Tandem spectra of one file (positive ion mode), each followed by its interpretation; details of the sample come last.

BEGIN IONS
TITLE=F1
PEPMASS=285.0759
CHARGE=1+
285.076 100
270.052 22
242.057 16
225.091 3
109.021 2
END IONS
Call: [M+H]+ of C16H12O5; a weak lead is Acacetin, COc1ccc(-c2cc(=O)c3c(O)cc(O)cc3o2)cc1 or something close to it. (p = 0.53). Eluted at 507 s.
Structure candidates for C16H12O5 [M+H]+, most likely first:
Acacetin, COc1ccc(-c2cc(=O)c3c(O)cc(O)cc3o2)cc1 (21%)
Genkwanin, COc1cc(O)c2c(=O)cc(-c3ccc(O)cc3)oc2c1 (8%)
other (71%)
Peaks:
242.057: C14H10O4+•
270.052: C15H10O5+•
285.076: precursor

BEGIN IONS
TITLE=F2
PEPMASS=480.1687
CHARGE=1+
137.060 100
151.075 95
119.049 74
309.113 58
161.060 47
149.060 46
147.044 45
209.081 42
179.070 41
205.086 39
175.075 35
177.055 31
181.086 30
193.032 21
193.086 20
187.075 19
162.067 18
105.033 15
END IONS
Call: Best ion formula, uncertain: C23H30NO8S+. (p = 0.79). Eluted at 509 s.
Peaks:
105.033: C7H5O+
119.049: C8H7O+
137.060: C8H9O2+
147.044: C9H7O2+
149.060: C9H9O2+
151.075: C9H11O2+
161.060: C10H9O2+
162.067: C10H10O2+•
175.075: C11H11O2+
177.055: C10H9O3+
179.070: C10H11O3+
181.086: C10H13O3+
187.075: C12H11O2+
193.032: C10H9O2S+
193.086: C11H13O3+
205.086: C12H13O3+
209.081: C11H13O4+

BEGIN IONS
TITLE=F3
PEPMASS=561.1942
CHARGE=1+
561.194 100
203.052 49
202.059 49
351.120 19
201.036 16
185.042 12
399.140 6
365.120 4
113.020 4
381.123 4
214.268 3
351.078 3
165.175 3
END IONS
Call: [M+Na]+ of C26H34O12; a weak lead is COc1cc(C(OC2OC(CO)C(O)C(O)C2O)C(CO)Oc2ccc(C=CCO)cc2OC)ccc1O or something close to it. Likely class: Organooxygen compounds. (p = 0.53). Eluted at 509 s.
Structure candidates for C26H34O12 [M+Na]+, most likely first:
COc1cc(C(OC2OC(CO)C(O)C(O)C2O)C(CO)Oc2ccc(C=CCO)cc2OC)ccc1O (23%)
COc1ccc(C(OC2OC(CO)C(O)C(O)C2O)C(CO)Oc2ccc(C=CCO)cc2OC)cc1O (10%)
Citrusin A, COc1cc(C=CCO)ccc1OC(CO)C(O)c1ccc(OC2OC(CO)C(O)C(O)C2O)c(OC)c1 (6%)
COc1cc(C(O)C(COC2OC(CO)C(O)C(O)C2O)Oc2ccc(C=CCO)cc2OC)ccc1O (5%)
other (56%)
Peaks:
113.020: C3H6NaO3+
185.042: C6H10NaO5+
201.036: C6H10NaO6+
202.059: C10H11NaO3+•
203.052: C6H12NaO6+
351.120: C19H20NaO5+
365.120: C16H22NaO8+
399.140: C20H24NaO7+
561.194: precursor

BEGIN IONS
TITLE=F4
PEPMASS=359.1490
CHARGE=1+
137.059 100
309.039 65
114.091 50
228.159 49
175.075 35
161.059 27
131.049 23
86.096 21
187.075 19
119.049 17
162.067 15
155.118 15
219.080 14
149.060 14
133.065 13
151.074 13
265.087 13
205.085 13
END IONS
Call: Low-mass fragments fit 155.118 C8H15N2O+, 137.059 C8H9O2+, 114.091 C6H12NO+, 86.096 C5H12N+. Eluted at 510 s.

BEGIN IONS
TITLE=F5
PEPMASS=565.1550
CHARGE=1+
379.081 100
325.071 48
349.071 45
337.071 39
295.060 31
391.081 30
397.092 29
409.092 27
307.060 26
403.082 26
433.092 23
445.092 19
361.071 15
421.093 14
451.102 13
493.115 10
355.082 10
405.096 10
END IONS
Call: Composition C26H29O14+; not identified further. Eluted at 511 s.

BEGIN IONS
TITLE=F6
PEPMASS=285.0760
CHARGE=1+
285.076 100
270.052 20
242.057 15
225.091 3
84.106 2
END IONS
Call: [M+H]+ of C16H12O5; a weak lead is Acacetin, COc1ccc(-c2cc(=O)c3c(O)cc(O)cc3o2)cc1 or something close to it. (p = 0.53). Eluted at 512 s.
Structure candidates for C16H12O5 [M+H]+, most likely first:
Acacetin, COc1ccc(-c2cc(=O)c3c(O)cc(O)cc3o2)cc1 (21%)
Genkwanin, COc1cc(O)c2c(=O)cc(-c3ccc(O)cc3)oc2c1 (8%)
other (71%)
Peaks:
242.057: C14H10O4+•
270.052: C15H10O5+•
285.076: precursor

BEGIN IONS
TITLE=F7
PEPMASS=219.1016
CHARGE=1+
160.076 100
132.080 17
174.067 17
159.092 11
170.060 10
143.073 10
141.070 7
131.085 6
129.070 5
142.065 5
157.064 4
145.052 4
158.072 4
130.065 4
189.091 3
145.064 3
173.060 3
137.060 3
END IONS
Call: Composition C13H15O3+; not identified further. This scan alone may not settle the call. Some main peaks are unassigned, so the spectrum may be mixed. Eluted at 513 s.

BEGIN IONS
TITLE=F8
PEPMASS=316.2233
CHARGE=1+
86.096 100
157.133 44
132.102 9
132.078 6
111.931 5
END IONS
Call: [M+H]+ of C15H29N3O4; a weak lead is Ala-Ile-Leu, CCC(C)C(NC(=O)C(C)N)C(=O)NC(CC(C)C)C(=O)O or something close to it. (p = 0.51). Eluted at 514 s.
Structure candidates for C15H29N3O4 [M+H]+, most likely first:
Ala-Leu-Leu, CC(C)CC(NC(=O)C(CC(C)C)NC(=O)C(C)N)C(=O)O (30%)
Leu-Ala-Leu, CC(C)CC(N)C(=O)NC(C)C(=O)NC(CC(C)C)C(=O)O (17%)
Ala-Ile-Leu, CCC(C)C(NC(=O)C(C)N)C(=O)NC(CC(C)C)C(=O)O (9%)
Ala-Ile-Ile, CCC(C)C(NC(=O)C(NC(=O)C(C)N)C(C)CC)C(=O)O (7%)
other (37%)
Peaks:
86.096: C5H12N+
132.102: C6H14NO2+
157.133: C8H17N2O+

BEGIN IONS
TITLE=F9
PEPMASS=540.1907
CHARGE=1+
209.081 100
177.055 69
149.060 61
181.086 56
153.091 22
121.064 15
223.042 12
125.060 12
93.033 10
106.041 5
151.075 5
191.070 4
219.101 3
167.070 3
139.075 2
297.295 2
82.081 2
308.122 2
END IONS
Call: Low-mass fragments fit 153.091 C9H13O2+, 125.060 C7H9O2+, 121.064 C8H9O+, 93.033 C6H5O+. Tentative formulas, best first: C25H36NO8P2+ (92% of fragment height). Eluted at 515 s.

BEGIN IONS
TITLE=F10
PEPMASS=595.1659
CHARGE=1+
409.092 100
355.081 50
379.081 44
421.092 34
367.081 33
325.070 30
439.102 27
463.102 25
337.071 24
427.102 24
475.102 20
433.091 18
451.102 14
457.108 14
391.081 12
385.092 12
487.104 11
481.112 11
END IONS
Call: Composition C27H31O15+; not identified further. Eluted at 516 s.

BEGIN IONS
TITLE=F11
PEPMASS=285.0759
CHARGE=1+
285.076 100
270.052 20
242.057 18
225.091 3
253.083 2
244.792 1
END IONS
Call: [M+H]+ of C16H12O5; a weak lead is Acacetin, COc1ccc(-c2cc(=O)c3c(O)cc(O)cc3o2)cc1 or something close to it. (p = 0.52). Eluted at 516 s.
Structure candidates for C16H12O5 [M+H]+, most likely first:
Acacetin, COc1ccc(-c2cc(=O)c3c(O)cc(O)cc3o2)cc1 (21%)
Genkwanin, COc1cc(O)c2c(=O)cc(-c3ccc(O)cc3)oc2c1 (8%)
other (71%)
Peaks:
242.057: C14H10O4+•
270.052: C15H10O5+•
285.076: precursor

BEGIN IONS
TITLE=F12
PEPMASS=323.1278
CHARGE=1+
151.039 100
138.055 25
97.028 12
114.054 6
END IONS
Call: Composition C20H19O4+; not identified further. This scan alone may not settle the call. (p = 0.94). Eluted at 517 s.
Peaks:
97.028: C5H5O2+
151.039: C8H7O3+

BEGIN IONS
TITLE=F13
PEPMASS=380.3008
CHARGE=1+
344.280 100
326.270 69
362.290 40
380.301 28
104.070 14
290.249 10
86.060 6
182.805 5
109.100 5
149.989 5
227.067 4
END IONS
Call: Likely formula C19H41NO6 ([M+H]+, ion C19H42NO6+). Eluted at 519 s.

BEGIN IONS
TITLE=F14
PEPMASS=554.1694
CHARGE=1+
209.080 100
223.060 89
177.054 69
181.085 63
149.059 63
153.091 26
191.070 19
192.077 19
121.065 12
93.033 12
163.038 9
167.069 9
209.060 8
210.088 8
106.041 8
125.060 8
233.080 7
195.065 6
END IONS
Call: Low-mass fragments fit 153.091 C9H13O2+, 125.060 C7H9O2+, 93.033 C6H5O+. Eluted at 519 s.

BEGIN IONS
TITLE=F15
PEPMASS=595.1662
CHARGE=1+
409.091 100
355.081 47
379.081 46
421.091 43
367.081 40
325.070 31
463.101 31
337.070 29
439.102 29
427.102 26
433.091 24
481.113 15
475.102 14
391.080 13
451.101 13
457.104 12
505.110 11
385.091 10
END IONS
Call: Composition C27H31O15+; not identified further. (p = 1.00). Eluted at 520 s.
Peaks:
325.070: C18H13O6+
337.070: C19H13O6+
355.081: C19H15O7+
367.081: C20H15O7+
385.091: C20H17O8+
427.102: C22H19O9+
433.091: C24H17O8+
451.101: C24H19O9+
463.101: C25H19O9+
475.102: C26H19O9+
481.113: C25H21O10+
505.110: C27H21O10+

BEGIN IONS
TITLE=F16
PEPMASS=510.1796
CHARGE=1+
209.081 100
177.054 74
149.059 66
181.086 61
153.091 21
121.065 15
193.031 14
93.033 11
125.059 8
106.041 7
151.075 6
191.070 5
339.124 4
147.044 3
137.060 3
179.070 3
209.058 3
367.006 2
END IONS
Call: Low-mass fragments fit 153.091 C9H13O2+, 151.075 C9H11O2+, 125.059 C7H9O2+, 121.065 C8H9O+, 93.033 C6H5O+. Eluted at 520 s.

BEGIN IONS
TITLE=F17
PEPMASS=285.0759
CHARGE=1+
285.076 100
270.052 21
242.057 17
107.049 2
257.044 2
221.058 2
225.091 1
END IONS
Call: [M+H]+ of C16H12O5; a weak lead is Acacetin, COc1ccc(-c2cc(=O)c3c(O)cc(O)cc3o2)cc1 or something close to it. (p = 0.52). Eluted at 521 s.
Structure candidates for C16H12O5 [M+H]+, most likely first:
Acacetin, COc1ccc(-c2cc(=O)c3c(O)cc(O)cc3o2)cc1 (21%)
Genkwanin, COc1cc(O)c2c(=O)cc(-c3ccc(O)cc3)oc2c1 (8%)
other (71%)
Peaks:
107.049: C7H7O+
221.058: C15H9O2+
242.057: C14H10O4+•
257.044: C14H9O5+
270.052: C15H10O5+•
285.076: precursor

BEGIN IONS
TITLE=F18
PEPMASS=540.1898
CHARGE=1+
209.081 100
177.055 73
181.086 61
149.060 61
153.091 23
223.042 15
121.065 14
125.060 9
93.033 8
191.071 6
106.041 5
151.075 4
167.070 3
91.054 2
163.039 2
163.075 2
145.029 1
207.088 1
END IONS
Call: Low-mass fragments fit 153.091 C9H13O2+, 125.060 C7H9O2+, 121.065 C8H9O+, 93.033 C6H5O+. Eluted at 522 s.

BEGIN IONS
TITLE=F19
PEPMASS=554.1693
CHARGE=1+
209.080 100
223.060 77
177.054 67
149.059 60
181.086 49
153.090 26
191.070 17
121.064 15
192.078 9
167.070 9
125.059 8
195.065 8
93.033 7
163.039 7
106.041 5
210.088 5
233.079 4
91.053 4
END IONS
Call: Low-mass fragments fit 167.070 C9H11O3+, 153.090 C9H13O2+, 125.059 C7H9O2+, 121.064 C8H9O+, 93.033 C6H5O+. Tentative formulas, best first: C25H32NO11S+ (92% of fragment height). Eluted at 523 s.

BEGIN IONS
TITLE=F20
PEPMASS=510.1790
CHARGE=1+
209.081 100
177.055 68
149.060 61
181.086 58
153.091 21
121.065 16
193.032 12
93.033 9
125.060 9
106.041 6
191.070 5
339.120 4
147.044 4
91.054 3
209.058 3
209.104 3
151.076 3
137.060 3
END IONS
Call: Low-mass fragments fit 121.065 C8H9O+, 93.033 C6H5O+. Eluted at 524 s.

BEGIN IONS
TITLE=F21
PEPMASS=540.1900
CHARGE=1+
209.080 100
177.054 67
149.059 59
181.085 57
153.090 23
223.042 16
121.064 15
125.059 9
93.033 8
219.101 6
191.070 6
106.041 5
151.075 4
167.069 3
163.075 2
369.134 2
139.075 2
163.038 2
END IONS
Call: Low-mass fragments fit 153.090 C9H13O2+, 125.059 C7H9O2+, 121.064 C8H9O+, 93.033 C6H5O+. Tentative formulas, best first: C25H34NO10S+ (100% of fragment height); C19H35NNaO15+ (98% of fragment height). Eluted at 525 s.

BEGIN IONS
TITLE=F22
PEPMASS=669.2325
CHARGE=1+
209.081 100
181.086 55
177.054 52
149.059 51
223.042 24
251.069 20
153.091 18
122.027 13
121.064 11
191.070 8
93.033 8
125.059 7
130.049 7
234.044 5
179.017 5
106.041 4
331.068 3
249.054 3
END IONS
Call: Low-mass fragments fit 153.091 C9H13O2+, 130.049 C5H8NO3+, 125.059 C7H9O2+, 121.064 C8H9O+, 93.033 C6H5O+. Eluted at 527 s.

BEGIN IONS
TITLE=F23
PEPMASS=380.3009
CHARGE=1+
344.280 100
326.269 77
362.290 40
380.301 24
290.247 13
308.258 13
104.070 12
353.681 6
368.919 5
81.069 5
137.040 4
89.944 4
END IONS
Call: Likely formula C19H41NO6 ([M+H]+, ion C19H42NO6+). Eluted at 527 s.

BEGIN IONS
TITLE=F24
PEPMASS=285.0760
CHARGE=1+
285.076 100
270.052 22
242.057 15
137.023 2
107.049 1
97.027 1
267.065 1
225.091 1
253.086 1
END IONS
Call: [M+H]+ of C16H12O5; a weak lead is Acacetin, COc1ccc(-c2cc(=O)c3c(O)cc(O)cc3o2)cc1 or something close to it. (p = 0.53). Eluted at 530 s.
Structure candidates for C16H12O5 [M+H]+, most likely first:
Acacetin, COc1ccc(-c2cc(=O)c3c(O)cc(O)cc3o2)cc1 (21%)
Genkwanin, COc1cc(O)c2c(=O)cc(-c3ccc(O)cc3)oc2c1 (8%)
other (71%)
Peaks:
97.027: C5H5O2+
107.049: C7H7O+
137.023: C7H5O3+
242.057: C14H10O4+•
267.065: C16H11O4+
270.052: C15H10O5+•
285.076: precursor

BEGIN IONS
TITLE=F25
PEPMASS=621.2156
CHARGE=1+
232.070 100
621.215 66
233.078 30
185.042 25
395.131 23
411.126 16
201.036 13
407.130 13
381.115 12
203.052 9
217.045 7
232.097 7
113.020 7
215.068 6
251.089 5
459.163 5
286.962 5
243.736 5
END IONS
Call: [M+Na]+ of C28H38O14; a weak lead is COc1cc(C(O)C(COC2OC(CO)C(O)C(O)C2O)Oc2c(OC)cc(C=CCO)cc2OC)cc(OC)c1O or something close to it. (p = 0.53). Eluted at 530 s.
Structure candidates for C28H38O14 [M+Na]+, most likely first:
COc1cc(C(O)C(COC2OC(CO)C(O)C(O)C2O)Oc2c(OC)cc(C=CCO)cc2OC)cc(OC)c1O (14%)
other (86%)
Peaks:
113.020: C3H6NaO3+
185.042: C6H10NaO5+
201.036: C6H10NaO6+
203.052: C6H12NaO6+
215.068: C11H12NaO3+
232.070: C11H13NaO4+•
233.078: C11H14NaO4+
251.089: C11H16NaO5+
381.115: C16H22NaO9+
395.131: C17H24NaO9+
407.130: C18H24NaO9+
411.126: C19H23O10+
459.163: C24H27O9+
621.215: precursor

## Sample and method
Organism: Sorghum bicolor
MS platform: Orbitrap Fusion
Preparation in this study: Roots ground under dry ice, methanol-chloroform-water extraction, polar phase concentrated 5x; Acquity HSS T3 UPLC, water/acetonitrile with formic acid, Orbitrap Fusion, positive ESI, data-dependent HCD MS2.
Run details: method: HSS T3 reversed-phase LC, positive ESI, Orbitrap Fusion; strain: accession PI29; material: root
Study: Sorghum Root Metabolomics
